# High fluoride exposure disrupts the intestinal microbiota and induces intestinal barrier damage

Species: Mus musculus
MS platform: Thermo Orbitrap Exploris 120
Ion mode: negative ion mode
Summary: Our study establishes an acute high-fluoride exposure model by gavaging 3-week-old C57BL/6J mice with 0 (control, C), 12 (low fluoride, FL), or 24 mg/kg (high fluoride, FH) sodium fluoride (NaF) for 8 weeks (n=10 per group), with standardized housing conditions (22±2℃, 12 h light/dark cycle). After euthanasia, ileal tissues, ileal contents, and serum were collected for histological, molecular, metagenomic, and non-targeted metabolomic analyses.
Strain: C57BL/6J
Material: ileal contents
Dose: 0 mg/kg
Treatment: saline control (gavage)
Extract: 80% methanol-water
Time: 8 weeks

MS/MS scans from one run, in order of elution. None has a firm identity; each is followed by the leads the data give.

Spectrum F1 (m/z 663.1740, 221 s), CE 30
80.9650, 100 HO3S-
165.0553, 35 C9H9O3-
195.0658, 44 C10H11O4-
207.0660, 21 C11H11O4-
336.0994, 9
354.1097, 7
355.1176, 42 C20H19O6-
367.1176, 55 C21H19O6-
487.2360, 22
503.1699, 9 C29H27O8-
533.1807, 11 C30H29O9-
551.1913, 17 C30H31O10-
581.2010, 25 C31H33O11- (loss of H2O3S)
663.1647, 12
ID: Ion C31H35O14S-, likely [M-H]- of C31H36O14S; structure open. Confidence 0.81.

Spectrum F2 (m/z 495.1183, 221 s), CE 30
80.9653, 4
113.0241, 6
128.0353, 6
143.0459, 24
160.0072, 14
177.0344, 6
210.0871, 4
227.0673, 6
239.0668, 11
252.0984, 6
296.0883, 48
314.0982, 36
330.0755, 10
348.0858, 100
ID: No annotation.

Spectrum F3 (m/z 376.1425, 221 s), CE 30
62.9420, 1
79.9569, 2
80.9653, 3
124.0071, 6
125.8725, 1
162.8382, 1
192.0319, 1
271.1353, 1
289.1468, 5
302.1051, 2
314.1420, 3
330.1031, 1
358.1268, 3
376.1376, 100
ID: Tentative formulas, best first: C16H26NO7S- (49% of fragment height).

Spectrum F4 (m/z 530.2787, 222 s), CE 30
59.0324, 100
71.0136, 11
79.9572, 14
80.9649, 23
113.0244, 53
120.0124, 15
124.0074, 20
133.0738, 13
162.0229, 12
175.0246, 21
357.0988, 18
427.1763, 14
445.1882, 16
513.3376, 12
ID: No annotation.

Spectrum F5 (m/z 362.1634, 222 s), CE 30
79.9574, 1
80.9650, 2 HO3S-
124.0070, 5 C2H6NO3S-
166.0180, 1 C4H8NO4S-
202.9281, 1
280.1614, 1
318.1364, 1
362.1636, 100 C16H28NO6S- (precursor)
ID: Tentative composition C16H28NO6S-. Confidence 0.52.

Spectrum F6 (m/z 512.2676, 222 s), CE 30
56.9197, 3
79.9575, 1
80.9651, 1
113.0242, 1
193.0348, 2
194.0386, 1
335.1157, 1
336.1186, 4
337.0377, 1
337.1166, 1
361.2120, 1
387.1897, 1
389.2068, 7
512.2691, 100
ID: Tentative composition C26H42NO7S-. The call may need more than this one scan.

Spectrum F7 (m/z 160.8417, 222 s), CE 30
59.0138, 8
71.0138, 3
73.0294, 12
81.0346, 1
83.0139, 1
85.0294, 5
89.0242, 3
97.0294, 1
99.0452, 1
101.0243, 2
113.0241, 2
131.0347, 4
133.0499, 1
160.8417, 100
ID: No annotation.

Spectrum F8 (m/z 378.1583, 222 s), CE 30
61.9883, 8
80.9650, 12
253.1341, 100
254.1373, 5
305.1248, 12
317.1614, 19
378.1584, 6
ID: Tentative formulas, best first: C16H28NO7S- (61% of fragment height). The first would be C16H29NO7S as [M-H]-.

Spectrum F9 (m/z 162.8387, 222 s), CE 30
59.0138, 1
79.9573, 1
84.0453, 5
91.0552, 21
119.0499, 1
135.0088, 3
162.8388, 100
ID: No annotation.

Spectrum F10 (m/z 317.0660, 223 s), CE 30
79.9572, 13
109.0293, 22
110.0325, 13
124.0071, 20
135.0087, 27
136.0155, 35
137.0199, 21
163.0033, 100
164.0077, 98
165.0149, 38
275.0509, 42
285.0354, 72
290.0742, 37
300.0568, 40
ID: Ion C16H13O7-, likely [M-H]- of C16H14O7; structure open. Much of the strong signal is not assigned to this ion.

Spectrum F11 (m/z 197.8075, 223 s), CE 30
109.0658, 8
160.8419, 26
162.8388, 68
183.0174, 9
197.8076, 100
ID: Reads as inorganic or metal-containing ion. A better scan would help confirm this. Confidence 0.78.

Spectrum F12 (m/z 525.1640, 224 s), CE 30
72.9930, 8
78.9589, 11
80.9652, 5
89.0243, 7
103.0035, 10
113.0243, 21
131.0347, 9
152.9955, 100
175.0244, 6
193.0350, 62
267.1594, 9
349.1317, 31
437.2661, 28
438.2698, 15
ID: Neutral losses: C6H8O6 to 349.1317. The spectrum may be mixed.

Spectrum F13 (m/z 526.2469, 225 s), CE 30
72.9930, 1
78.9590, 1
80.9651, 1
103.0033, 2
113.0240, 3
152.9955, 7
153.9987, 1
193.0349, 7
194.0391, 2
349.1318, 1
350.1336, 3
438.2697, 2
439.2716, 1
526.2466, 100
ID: No confident match or formula.

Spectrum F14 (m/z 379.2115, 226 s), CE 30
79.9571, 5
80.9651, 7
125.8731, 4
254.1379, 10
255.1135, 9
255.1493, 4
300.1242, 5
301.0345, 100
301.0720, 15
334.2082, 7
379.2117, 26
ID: Tentative composition C21H31O6-. A better scan would help confirm this. Much of the strong signal is not assigned to this ion.

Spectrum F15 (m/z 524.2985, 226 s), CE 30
78.9589, 11 O3P-
113.0242, 8 C5H5O3-
152.9955, 100 C3H6O5P-
193.0349, 18
347.1157, 5
348.1182, 11
349.1316, 22
437.2661, 45 C21H42O7P- (loss of C3H5NO2)
ID: Likely the lipid LPS 18:0 (C24H48NO9P, [M-H]-). Confidence 0.82.

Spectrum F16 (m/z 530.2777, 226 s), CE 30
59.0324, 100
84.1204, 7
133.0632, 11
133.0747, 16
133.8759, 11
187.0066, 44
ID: Tentative composition C26H44NO8S-. A better scan would help confirm this. Much of the strong signal is not assigned to this ion.

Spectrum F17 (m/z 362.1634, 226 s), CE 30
80.9649, 1 HO3S-
124.0070, 1 C2H6NO3S-
274.1125, 1
362.1631, 100 C16H28NO6S- (precursor)
ID: Tentative composition C16H28NO6S-. Confidence 0.54.

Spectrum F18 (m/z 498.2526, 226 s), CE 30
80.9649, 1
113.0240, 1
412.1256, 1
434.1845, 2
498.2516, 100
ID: Tentative composition C25H40NO7S-. May be an in-source fragment.

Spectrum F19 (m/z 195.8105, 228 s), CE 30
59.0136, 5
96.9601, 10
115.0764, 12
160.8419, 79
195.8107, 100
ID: Reads as inorganic or metal-containing ion. Confidence 0.65.

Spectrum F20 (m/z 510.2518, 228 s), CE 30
113.0243, 1 C5H5O3-
152.9956, 1
193.0350, 1 C6H9O7-
301.0353, 1
332.1744, 1
335.1162, 2 C14H23O7S-
447.0937, 1
510.2523, 100 C26H40NO7S- (precursor)
ID: Tentative composition C26H40NO7S-. Another ion of the same compound would help confirm this. Confidence 0.66.

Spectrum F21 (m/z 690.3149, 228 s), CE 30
514.2832, 28 C26H44NO7S-
515.2865, 83 C26H43O10-
516.2849, 100 C22H46NO10S-
517.2866, 4
ID: Ion C32H52NO13S-, likely [M-H]- of C32H53NO13S; structure open. A better scan would help confirm this. Confidence 0.77.

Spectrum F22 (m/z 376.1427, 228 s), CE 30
332.1526, 100 C15H26NO5S- (loss of CO2)
ID: Tentative composition C16H26NO7S-. A better scan would help confirm this. Confidence 0.81.

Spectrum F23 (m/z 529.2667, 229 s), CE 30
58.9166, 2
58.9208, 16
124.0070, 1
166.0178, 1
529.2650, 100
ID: Tentative composition C26H42NO8S-. What was isolated is the M+1 isotope of that ion.

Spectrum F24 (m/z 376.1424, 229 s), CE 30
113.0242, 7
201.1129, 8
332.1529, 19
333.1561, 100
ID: Tentative composition C16H26NO7S-. A better scan would help confirm this. Much of the strong signal is not assigned to this ion.

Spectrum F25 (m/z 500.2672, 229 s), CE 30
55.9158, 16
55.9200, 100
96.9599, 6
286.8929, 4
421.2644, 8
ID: Tentative composition C25H42NO7S-. A better scan would help confirm this. Much of the strong signal is not assigned to this ion.

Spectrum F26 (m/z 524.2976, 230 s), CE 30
72.9930, 8 C2HO3-
78.9590, 10 O3P-
80.9651, 7
89.0242, 7 C3H5O3-
103.0034, 8 C3H3O4-
113.0241, 15 C5H5O3-
131.0348, 8 C5H7O4-
152.9955, 98 C3H6O5P-
175.0243, 5 C6H7O6-
193.0350, 62
267.1597, 7 C15H23O4-
348.1188, 6
349.1315, 100
437.2663, 46 C21H42O7P- (loss of C3H5NO2)
ID: Composition C24H47NO9P-; not identified further. Likely class: Glycerophospholipids. Confidence 1.00.

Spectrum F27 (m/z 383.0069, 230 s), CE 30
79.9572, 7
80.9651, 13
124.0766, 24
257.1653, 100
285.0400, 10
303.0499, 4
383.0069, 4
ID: Composition C15H11O10S-; not identified further. A better scan would help confirm this. Much of the strong signal is not assigned to this ion. The spectrum may be mixed.

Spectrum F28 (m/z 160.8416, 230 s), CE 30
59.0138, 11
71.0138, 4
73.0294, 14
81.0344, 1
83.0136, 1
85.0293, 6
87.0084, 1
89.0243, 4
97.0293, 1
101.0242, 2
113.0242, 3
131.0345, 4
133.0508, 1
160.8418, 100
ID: No annotation.

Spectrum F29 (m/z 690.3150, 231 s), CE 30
514.2831, 29 C26H44NO7S-
515.2865, 85 C26H43O10-
516.2846, 100 C22H46NO10S-
517.2867, 4
ID: Ion C32H52NO13S-, likely [M-H]- of C32H53NO13S; structure open. A better scan would help confirm this. Confidence 0.77.
